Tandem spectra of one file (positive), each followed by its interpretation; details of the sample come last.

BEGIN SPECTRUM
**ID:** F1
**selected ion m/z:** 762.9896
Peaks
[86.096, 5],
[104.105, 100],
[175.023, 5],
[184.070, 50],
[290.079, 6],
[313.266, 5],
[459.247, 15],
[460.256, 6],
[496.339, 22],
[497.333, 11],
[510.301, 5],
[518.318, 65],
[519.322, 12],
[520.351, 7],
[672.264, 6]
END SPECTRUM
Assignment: Low-mass fragments fit 104.105 C5H14NO+, 86.096 C5H12N+. No confident formula. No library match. Observed at 6.7 min.

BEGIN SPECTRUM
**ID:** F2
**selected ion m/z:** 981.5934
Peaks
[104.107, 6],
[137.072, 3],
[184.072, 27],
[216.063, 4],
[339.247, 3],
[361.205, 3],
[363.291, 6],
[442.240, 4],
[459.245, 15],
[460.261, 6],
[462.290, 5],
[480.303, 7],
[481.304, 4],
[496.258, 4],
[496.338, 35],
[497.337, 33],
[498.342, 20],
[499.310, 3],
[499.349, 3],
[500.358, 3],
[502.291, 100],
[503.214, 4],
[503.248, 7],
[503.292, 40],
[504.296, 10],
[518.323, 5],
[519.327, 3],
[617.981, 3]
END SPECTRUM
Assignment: Tentative composition C46H92N2NaO14P2+. Another ion of the same compound would help confirm this. Observed at 6.7 min.
Fragment ions: 104.107 C5H14NO+

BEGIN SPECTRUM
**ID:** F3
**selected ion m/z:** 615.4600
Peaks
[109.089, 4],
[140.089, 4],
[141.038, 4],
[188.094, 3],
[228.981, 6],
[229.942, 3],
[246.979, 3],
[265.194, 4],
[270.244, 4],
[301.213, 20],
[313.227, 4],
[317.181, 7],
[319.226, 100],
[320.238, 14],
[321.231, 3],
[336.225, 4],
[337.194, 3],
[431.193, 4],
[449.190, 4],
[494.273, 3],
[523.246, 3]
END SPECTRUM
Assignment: The ion is C36H64NaO6+. This scan alone may not settle the call. Observed at 6.8 min.
Fragment ions: 301.213 C18H30NaO2+

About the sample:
Source: Mus musculus
Acquired on: maXis
Study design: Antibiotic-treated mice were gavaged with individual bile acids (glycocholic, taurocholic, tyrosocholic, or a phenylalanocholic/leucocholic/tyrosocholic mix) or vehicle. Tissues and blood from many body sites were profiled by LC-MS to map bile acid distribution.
Health: healthy
Extract: methanol-water (7:3)
Background: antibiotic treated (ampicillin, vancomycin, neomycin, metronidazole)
Treatment: gavage of Glycocholic acid
Method: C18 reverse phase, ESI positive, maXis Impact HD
Material: jejunum
Dataset: Antibiotic Mice All Tissue
Repository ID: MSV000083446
